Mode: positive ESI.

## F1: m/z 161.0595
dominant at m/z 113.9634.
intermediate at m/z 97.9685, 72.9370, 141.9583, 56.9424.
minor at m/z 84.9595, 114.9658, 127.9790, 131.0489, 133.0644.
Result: Best ion formula, uncertain: C10H9O2+. Much of the strong signal is not assigned to this ion. tR 38 s.

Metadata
The study covers: Aspergillaceae sp., Meruliaceae sp.
Mass spectrometer: Q Exactive Plus
Material: unwetted wood shavings
Extract: 50/50 methanol/water
Study: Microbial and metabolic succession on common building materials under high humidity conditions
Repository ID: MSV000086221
